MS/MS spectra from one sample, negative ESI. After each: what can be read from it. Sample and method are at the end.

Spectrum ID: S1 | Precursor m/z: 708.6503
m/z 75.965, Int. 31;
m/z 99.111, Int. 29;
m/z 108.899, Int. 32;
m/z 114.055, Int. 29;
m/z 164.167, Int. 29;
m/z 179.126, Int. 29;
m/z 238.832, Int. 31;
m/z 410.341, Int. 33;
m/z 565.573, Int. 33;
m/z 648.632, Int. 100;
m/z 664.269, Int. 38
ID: The ion is C44H86NO5-. Much of the strong signal is not assigned to this ion. Retention 19.3 min. CE 30.

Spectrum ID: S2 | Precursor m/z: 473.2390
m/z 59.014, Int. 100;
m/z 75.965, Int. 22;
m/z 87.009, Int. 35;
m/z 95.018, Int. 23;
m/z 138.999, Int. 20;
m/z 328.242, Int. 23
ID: Unassigned. The spectrum may be mixed. Retention 19.3 min. CE 30.

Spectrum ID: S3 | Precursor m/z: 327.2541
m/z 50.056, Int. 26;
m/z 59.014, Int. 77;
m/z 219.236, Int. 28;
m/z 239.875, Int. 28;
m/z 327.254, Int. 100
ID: Best ion formula, uncertain: C19H35O4-. The spectrum may be mixed. Retention 19.3 min. CE 30.

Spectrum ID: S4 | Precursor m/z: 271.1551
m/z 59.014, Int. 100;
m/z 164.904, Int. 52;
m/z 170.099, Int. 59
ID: Best ion formula, uncertain: C14H23O5-. Another ion of the same compound would help confirm this. The spectrum may be mixed. Retention 19.3 min. CE 30.

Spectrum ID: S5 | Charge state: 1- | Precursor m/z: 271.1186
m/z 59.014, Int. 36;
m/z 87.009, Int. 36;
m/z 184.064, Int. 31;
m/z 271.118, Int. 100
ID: Best ion formula, uncertain: C13H19O6-. Retention 19.3 min. CE 30.
Annotated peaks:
59.014 C2H3O2-
87.009 C3H3O3- (loss of C10H16O3)
271.118 C13H19O6- precursor

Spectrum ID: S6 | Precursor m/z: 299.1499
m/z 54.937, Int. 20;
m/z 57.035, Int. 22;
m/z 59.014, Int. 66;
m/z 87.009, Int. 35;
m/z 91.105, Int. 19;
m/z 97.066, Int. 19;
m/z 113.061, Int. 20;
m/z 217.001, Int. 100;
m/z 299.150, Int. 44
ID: The ion is C15H23O6-. Another ion of the same compound would help confirm this. The spectrum may be mixed. Retention 19.3 min. CE 30.
Annotated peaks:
57.035 C3H5O-
59.014 C2H3O2-
87.009 C3H3O3-
97.066 C6H9O-
113.061 C6H9O2- (loss of C9H14O4)
299.150 C15H23O6- precursor

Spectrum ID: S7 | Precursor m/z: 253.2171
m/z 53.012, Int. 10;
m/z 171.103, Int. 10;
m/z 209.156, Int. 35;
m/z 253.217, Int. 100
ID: The ion is C16H29O2-. This scan alone may not settle the call. Retention 19.3 min. CE 30.

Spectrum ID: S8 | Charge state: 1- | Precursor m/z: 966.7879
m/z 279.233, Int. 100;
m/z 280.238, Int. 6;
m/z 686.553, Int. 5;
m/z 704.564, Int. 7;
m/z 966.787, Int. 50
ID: [M-H]- of C57H110NO8P; a weak lead is CCCCCC=CCC=CCCCCCCCC(=O)OC(COCCCCCCCCCCCCCCCCCC)COP(=O)(O)OCCNC(=O)CCCCCCCCCCCCCCC or something close to it. Class: Glycerophospholipids. Retention 19.4 min. CE 30.
Possible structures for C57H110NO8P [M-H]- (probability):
CCCCCC=CCC=CCCCCCCCC(=O)OC(COCCCCCCCCCCCCCCCCCC)COP(=O)(O)OCCNC(=O)CCCCCCCCCCCCCCC, p=28%
CCCCCCC=CC=CCCCCCCCC(=O)OC(COCCCCCCCCCCCCCCCC)COP(=O)(O)OCCNC(=O)CCCCCCCCCCCCCCCCC, p=4%
CCCCCC=CCC=CCCCCCCCC(=O)OC(COCCCCCCCCCCCCCCCCCCCC)COP(=O)(O)OCCNC(=O)CCCCCCCCCCCCC, p=3%
something else, p=65%
Annotated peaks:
279.233 C18H31O2-
966.787 C57H109NO8P- precursor

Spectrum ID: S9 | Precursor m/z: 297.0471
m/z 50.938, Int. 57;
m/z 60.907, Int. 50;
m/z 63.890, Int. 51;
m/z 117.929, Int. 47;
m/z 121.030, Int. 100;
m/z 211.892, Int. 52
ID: Reads as inorganic or metal-containing ion. The spectrum may be mixed. Retention 19.4 min. CE 30.

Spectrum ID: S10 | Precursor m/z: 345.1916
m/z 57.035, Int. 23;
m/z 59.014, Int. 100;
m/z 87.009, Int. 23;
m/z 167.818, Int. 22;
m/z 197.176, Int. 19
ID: Best ion formula, uncertain: C17H29O7-. The spectrum may be mixed. Retention 19.4 min. CE 30.
Annotated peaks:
57.035 C3H5O-
59.014 C2H3O2-
87.009 C3H3O3-

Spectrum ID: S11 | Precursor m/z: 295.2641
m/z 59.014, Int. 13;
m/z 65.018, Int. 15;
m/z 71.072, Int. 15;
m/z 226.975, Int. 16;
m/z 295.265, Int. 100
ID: The ion is C19H35O2-. Possibly formed in the source. The spectrum may be mixed. Retention 19.4 min. CE 30.

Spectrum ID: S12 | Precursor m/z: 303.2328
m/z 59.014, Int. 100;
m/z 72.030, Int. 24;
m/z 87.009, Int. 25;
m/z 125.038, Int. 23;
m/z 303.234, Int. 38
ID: The ion is C20H31O2-. This scan alone may not settle the call. The spectrum may be mixed. Retention 19.4 min. CE 30.
Annotated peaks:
59.014 C2H3O2-
303.234 C20H31O2- precursor

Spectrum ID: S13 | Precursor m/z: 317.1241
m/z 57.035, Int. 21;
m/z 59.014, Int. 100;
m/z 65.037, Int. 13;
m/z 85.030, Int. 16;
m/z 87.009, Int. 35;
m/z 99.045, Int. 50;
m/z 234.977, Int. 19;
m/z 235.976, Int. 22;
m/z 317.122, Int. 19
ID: The ion is C14H21O8-. This scan alone may not settle the call. The spectrum may be mixed. Retention 19.4 min. CE 30.
Annotated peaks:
57.035 C3H5O-
59.014 C2H3O2-
85.030 C4H5O2-
87.009 C3H3O3-
99.045 C5H7O2-
317.122 C14H21O8- precursor

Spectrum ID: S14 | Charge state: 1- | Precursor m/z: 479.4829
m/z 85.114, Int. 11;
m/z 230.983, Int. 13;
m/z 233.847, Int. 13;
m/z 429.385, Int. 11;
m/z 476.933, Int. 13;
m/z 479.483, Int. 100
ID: Best ion formula, uncertain: C32H63O2-. This scan alone may not settle the call. Retention 19.4 min. CE 30.

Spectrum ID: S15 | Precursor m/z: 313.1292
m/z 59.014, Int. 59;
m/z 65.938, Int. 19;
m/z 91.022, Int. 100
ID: Best ion formula, uncertain: C15H21O7-. Another ion of the same compound would help confirm this. The spectrum may be mixed. Retention 19.4 min. CE 30.

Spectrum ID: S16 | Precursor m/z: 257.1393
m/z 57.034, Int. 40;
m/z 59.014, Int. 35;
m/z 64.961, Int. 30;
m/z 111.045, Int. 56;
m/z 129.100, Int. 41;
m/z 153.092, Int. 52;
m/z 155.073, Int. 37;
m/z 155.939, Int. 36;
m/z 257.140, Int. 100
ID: The ion is C13H21O5-. This scan alone may not settle the call. The spectrum may be mixed. Retention 19.4 min. CE 30.
Annotated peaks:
57.034 C3H5O-
59.014 C2H3O2- (loss of C11H18O3)
111.045 C6H7O2- (loss of C7H14O3)
153.092 C9H13O2- (loss of C4H8O3)
257.140 C13H21O5- precursor

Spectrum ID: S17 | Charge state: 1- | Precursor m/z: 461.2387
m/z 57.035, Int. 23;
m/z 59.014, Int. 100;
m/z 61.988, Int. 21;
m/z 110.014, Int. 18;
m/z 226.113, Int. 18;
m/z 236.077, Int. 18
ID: Best ion formula, uncertain: C22H37O10-. Retention 19.4 min. CE 30.
Annotated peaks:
57.035 C3H5O-
59.014 C2H3O2-

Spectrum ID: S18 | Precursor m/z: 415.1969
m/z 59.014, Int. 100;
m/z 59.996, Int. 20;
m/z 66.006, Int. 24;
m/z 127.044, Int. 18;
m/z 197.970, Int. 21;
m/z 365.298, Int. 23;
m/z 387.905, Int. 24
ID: Best ion formula, uncertain: C20H31O9-. This scan alone may not settle the call. Much of the strong signal is not assigned to this ion. The spectrum may be mixed. Retention 19.4 min. CE 30.

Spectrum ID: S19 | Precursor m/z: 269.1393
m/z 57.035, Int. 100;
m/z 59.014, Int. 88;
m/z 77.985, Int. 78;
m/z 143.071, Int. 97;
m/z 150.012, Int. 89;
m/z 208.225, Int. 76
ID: Best ion formula, uncertain: C14H21O5-. The spectrum may be mixed. Retention 19.4 min. CE 30.
Annotated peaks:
57.035 C3H5O-
59.014 C2H3O2-
143.071 C7H11O3- (loss of C7H10O2)

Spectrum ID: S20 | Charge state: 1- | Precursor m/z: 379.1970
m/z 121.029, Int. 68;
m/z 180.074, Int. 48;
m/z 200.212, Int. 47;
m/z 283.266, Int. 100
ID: Best ion formula, uncertain: C17H31O9-. This scan alone may not settle the call. Much of the strong signal is not assigned to this ion. Retention 19.4 min. CE 30.

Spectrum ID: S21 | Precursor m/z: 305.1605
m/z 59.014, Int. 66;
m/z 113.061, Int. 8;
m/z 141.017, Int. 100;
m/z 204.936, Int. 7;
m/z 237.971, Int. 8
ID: Best ion formula, uncertain: C14H25O7-. This scan alone may not settle the call. Much of the strong signal is not assigned to this ion. The spectrum may be mixed. Retention 19.4 min. CE 30.

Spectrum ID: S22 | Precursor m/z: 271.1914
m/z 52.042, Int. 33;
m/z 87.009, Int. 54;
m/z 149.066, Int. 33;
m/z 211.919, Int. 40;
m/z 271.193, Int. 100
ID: Best ion formula, uncertain: C15H27O4-. The spectrum may be mixed. Retention 19.4 min. CE 30.

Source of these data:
Organism or sample type: Caenorhabditis elegans
Acquired on: Thermo Orbitrap ID-X Tribrid
Sample: method: negative mode lipidomics, C18; material: whole worms (day 1 adults); time: day 1 adult; medium: NGM plates with OP50, 51 mM NaCl; genotype: osm-8(dr170) ptr-23(dr180) double mutant; sample source: C.Elegans tissue
Study: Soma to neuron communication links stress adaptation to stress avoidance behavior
